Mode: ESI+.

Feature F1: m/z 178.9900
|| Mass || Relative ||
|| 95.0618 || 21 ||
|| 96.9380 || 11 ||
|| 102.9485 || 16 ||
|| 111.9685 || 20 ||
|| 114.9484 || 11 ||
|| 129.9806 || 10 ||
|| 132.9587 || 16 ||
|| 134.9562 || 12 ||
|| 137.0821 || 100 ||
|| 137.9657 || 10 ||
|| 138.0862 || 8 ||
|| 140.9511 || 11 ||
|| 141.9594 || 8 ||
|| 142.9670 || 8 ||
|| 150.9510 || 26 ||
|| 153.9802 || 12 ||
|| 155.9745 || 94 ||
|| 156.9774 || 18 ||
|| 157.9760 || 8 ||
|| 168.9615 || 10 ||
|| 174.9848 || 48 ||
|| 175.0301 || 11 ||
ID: Reads as inorganic or metal-containing ion. Estimated probability 0.80. It comes off at 0.1 min.

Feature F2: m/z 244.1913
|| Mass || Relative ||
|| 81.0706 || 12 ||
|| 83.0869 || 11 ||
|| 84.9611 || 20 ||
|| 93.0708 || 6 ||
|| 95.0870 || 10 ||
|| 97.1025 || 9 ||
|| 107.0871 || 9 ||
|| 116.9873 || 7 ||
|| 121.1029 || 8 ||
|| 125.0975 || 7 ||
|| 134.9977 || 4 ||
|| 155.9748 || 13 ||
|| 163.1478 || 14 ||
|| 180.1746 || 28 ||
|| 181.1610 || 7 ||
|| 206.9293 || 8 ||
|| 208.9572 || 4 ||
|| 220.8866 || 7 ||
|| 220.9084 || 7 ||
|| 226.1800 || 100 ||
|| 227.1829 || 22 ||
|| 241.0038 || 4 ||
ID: [M+H]+ of C13H25NO3; a weak lead is N-Undecanoylglycine, CCCCCCCCCCC(=O)NCC(=O)O or something close to it. Estimated probability 0.58. It comes off at 0.1 min.
Chance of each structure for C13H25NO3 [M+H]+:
N-Undecanoylglycine, CCCCCCCCCCC(=O)NCC(=O)O, p=43%
something else, p=57%
Fragment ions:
81.0706 C6H9+
93.0708 C7H9+
163.1478 C12H19+ (loss of CH7NO3)
180.1746 C12H22N+ (loss of CH2O2 + H2O)
226.1800 C13H24NO2+ (loss of H2O)

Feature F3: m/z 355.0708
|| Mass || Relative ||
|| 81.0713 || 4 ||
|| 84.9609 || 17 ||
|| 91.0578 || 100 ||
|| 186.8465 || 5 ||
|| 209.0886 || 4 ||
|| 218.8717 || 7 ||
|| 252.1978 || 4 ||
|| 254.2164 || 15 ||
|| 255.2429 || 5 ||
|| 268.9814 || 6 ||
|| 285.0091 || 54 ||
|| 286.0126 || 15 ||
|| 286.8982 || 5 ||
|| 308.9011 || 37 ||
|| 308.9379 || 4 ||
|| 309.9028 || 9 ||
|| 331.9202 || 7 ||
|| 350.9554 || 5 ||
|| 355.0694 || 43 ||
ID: Reads as siloxane background ion. A better scan would help confirm this. Estimated probability 0.87. It comes off at 0.1 min.

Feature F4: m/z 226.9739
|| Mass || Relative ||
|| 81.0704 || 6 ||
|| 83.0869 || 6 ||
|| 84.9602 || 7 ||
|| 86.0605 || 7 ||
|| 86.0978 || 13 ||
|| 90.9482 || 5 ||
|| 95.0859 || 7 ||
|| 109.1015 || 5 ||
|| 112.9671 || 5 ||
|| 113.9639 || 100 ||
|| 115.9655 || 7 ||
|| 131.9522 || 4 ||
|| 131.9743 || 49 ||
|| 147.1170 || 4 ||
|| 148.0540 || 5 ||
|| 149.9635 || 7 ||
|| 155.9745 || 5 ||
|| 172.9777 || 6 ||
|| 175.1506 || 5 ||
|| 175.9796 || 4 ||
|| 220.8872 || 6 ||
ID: Reads as inorganic or metal-containing ion. A better scan would help confirm this. Estimated probability 0.74. It comes off at 0.1 min.

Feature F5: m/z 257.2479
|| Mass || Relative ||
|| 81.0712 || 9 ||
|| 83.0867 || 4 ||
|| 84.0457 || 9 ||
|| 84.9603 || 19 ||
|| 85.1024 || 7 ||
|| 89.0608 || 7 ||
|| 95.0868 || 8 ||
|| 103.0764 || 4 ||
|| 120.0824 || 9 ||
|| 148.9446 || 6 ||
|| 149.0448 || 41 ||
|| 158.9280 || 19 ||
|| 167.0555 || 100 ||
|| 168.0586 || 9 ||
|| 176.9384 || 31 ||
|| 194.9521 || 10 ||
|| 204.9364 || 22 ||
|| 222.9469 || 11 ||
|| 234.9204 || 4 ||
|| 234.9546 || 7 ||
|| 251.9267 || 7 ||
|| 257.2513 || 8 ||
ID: Reads as siloxane background ion. Estimated probability 0.95. It comes off at 0.1 min.

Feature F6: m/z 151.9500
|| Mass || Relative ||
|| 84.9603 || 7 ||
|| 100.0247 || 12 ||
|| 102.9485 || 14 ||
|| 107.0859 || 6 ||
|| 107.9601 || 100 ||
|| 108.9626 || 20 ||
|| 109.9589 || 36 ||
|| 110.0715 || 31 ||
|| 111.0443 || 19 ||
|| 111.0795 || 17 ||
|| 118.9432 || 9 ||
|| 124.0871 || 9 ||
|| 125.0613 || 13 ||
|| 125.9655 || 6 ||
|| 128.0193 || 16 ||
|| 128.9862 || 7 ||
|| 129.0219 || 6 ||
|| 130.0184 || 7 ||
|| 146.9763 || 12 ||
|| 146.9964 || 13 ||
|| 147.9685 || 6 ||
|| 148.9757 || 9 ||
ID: Losses from the precursor: CO2 to 107.9601. No confident formula. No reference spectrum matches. It comes off at 0.1 min.

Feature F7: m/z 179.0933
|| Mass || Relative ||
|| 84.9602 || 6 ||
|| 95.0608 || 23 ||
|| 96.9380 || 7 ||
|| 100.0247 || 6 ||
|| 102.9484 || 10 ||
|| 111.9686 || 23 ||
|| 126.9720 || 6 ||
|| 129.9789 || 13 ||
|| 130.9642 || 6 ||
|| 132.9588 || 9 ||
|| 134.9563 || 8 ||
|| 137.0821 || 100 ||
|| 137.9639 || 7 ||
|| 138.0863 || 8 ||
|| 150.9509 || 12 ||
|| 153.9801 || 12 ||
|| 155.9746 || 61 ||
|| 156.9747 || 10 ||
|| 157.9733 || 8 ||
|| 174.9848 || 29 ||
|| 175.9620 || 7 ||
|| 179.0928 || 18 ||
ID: Ion formula probably C8H11N4O+. The call may need more than this one scan. Some main peaks are unassigned, so the spectrum may be mixed. It comes off at 0.1 min.

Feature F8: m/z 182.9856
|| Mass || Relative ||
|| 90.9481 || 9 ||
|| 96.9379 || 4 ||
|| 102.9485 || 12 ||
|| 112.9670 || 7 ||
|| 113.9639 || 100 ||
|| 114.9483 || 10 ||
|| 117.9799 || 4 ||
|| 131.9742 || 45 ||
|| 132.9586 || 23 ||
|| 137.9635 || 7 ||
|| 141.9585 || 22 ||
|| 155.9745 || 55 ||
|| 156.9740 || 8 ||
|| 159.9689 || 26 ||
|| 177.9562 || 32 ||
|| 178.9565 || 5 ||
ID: Reads as inorganic or metal-containing ion. Estimated probability 0.80. It comes off at 0.1 min.

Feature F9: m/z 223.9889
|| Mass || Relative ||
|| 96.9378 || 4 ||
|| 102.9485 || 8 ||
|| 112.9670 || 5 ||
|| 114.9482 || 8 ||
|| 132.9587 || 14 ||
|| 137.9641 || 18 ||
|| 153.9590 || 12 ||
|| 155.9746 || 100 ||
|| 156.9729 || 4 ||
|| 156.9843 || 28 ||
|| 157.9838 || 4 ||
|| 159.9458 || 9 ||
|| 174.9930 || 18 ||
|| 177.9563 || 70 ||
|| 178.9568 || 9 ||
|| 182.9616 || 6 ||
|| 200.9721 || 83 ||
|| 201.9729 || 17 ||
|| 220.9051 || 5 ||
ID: Reads as inorganic or metal-containing ion. Estimated probability 0.80. It comes off at 0.1 min.

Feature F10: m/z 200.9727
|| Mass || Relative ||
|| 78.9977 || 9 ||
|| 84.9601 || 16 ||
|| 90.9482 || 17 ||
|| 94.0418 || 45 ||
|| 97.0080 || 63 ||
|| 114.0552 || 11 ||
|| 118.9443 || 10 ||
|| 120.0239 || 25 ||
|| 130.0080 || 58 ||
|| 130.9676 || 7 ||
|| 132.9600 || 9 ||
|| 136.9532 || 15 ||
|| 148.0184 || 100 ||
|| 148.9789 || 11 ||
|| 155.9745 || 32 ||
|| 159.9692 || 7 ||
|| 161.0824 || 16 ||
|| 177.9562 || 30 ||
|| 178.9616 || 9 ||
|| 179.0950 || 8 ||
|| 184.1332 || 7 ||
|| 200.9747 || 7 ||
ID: Reads as inorganic or metal-containing ion. Estimated probability 0.80. It comes off at 0.1 min.

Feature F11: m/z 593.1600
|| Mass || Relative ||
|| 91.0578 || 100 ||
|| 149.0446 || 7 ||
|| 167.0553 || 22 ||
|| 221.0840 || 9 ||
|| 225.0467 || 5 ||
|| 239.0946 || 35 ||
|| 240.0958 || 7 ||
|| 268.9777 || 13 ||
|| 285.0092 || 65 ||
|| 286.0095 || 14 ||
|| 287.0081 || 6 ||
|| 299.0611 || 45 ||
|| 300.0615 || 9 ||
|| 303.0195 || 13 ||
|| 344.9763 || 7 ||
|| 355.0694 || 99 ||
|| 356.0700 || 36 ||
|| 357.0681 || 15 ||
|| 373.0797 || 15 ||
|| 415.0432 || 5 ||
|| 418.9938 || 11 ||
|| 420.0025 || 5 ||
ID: Reads as siloxane background ion. Estimated probability 0.95. It comes off at 0.2 min.

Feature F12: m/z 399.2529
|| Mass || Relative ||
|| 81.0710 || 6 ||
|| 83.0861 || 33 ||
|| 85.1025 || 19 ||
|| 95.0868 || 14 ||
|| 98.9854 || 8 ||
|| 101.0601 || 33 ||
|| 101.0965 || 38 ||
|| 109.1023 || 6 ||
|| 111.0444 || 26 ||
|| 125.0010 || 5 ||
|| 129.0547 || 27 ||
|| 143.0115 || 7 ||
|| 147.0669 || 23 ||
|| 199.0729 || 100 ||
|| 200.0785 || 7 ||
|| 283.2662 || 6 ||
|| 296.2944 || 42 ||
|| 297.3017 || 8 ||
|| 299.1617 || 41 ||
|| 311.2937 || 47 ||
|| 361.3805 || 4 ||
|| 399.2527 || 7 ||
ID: Low-mass fragments fit 147.0669 C7H7N4+, 129.0547 C6H9O3+, 111.0444 C6H7O2+, 101.0965 C6H13O+, 101.0601 C5H9O2+, 83.0861 C6H11+. No confident formula. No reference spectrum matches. It comes off at 0.2 min.

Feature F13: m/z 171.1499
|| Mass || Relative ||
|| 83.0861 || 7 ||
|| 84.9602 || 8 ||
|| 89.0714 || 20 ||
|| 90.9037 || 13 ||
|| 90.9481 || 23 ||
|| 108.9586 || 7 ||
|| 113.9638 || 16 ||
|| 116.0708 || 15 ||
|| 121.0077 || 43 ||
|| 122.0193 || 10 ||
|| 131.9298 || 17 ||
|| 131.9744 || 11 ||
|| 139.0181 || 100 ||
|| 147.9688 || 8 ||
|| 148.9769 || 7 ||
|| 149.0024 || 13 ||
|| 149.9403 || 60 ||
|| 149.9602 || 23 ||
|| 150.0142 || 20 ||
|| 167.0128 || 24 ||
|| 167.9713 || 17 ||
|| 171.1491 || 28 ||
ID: Ion formula probably C9H19N2O+. A better scan would help confirm this. Some main peaks are unassigned, so the spectrum may be mixed. It comes off at 0.2 min.

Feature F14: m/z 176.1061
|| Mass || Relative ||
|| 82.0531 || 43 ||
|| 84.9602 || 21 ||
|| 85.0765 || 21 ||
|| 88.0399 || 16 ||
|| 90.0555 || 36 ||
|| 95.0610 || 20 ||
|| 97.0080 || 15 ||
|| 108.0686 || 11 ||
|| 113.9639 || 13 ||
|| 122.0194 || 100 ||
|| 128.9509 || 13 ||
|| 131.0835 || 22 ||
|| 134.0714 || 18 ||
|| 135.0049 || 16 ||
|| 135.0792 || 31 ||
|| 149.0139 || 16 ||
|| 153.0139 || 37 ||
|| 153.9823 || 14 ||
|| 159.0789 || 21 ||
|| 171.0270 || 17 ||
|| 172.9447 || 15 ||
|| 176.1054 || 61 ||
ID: Losses from the precursor: NH3 to 159.0789. Low-mass fragments fit 134.0714 C7H8N3+. No confident formula. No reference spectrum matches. It comes off at 0.2 min.

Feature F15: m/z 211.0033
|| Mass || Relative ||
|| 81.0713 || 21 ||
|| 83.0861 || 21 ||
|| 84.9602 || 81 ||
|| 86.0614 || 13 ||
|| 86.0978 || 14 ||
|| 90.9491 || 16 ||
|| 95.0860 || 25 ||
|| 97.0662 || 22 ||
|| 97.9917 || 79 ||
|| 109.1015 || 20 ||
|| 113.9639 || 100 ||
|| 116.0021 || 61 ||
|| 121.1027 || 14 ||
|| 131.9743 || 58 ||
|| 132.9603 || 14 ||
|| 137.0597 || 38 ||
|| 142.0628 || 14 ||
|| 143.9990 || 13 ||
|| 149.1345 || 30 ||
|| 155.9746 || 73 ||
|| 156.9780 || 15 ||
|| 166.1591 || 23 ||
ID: No confident formula. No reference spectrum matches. It comes off at 0.2 min.

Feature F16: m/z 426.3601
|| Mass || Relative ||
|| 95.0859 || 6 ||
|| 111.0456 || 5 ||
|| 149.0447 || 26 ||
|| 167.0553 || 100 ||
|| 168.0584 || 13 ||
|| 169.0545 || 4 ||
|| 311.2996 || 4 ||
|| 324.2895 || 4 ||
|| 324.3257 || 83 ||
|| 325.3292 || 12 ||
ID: Reads as siloxane background ion. Estimated probability 0.95. It comes off at 0.2 min.

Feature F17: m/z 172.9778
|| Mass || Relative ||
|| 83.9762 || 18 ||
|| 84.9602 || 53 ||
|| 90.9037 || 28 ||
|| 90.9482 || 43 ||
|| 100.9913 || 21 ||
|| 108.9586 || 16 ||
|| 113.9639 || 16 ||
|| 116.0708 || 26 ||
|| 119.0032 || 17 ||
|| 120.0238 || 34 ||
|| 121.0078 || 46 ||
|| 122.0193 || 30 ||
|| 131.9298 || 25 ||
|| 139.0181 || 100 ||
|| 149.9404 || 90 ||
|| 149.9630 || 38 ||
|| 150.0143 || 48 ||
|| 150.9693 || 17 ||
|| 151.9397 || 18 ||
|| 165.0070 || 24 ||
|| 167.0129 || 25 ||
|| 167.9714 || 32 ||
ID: Reads as inorganic or metal-containing ion. A better scan would help confirm this. Estimated probability 0.78. It comes off at 0.2 min.

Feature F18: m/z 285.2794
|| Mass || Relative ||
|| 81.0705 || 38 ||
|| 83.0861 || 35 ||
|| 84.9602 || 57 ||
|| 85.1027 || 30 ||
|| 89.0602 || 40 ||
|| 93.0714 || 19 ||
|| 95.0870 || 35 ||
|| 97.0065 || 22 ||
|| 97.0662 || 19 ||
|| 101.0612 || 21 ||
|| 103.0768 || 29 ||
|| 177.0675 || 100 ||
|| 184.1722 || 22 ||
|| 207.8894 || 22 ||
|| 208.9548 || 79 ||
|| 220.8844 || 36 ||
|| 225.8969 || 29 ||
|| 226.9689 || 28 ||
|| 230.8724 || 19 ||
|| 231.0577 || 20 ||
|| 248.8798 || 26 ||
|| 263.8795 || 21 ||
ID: Low-mass fragments fit 89.0602 C4H9O2+, 83.0861 C6H11+, 81.0705 C6H9+. No confident formula. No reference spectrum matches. It comes off at 0.2 min.

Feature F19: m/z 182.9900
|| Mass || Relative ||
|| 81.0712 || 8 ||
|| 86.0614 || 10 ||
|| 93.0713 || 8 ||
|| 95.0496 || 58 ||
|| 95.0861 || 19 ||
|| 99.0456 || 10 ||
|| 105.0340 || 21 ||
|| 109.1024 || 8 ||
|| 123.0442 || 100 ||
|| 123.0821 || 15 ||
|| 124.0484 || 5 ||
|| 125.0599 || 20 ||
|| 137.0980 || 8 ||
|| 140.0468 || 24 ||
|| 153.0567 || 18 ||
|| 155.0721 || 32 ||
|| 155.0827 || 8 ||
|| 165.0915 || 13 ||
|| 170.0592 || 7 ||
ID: Reads as inorganic or metal-containing ion. A better scan would help confirm this. Estimated probability 0.78. It comes off at 0.2 min.

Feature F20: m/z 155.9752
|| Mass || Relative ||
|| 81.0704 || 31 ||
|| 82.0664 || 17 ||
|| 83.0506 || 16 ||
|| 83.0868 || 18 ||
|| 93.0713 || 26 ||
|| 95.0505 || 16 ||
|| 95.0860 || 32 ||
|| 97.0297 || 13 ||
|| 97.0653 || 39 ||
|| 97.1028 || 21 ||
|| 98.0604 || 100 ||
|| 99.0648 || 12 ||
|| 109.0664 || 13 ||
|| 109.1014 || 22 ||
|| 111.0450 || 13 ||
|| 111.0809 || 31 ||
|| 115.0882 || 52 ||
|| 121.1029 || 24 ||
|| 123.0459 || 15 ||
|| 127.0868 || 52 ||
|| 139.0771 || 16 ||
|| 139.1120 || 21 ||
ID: No confident formula. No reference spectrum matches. It comes off at 0.2 min.

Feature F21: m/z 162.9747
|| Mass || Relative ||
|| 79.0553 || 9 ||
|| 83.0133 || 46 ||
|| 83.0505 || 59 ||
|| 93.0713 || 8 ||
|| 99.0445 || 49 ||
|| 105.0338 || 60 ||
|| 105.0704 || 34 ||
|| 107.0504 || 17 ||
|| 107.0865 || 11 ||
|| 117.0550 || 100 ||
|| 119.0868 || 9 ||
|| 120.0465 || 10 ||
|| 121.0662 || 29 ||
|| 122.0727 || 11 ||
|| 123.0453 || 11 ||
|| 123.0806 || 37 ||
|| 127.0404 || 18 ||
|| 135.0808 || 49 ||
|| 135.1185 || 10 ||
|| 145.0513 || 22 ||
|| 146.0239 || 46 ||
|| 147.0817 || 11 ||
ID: No confident formula. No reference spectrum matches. It comes off at 0.2 min.

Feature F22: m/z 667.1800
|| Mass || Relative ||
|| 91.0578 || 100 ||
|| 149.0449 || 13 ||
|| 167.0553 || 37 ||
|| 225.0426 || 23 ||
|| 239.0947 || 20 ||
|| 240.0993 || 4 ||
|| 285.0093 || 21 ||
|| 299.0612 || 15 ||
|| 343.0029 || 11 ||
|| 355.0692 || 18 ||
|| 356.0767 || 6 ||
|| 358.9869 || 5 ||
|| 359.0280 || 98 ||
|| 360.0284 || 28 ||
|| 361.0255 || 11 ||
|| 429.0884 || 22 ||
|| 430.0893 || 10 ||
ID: Reads as siloxane background ion. Estimated probability 0.95. It comes off at 0.3 min.

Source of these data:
Organism listed for the study: Homo sapiens
MS platform: Q Exactive
Study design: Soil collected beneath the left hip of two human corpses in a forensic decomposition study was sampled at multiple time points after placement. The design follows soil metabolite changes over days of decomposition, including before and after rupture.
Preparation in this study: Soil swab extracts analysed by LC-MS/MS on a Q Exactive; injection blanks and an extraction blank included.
This injection: setting: pine forest; health: pre rupture; material: soil beneath corpse left hip; time: 2 days since placement; treatment: corpse decomposition
Title: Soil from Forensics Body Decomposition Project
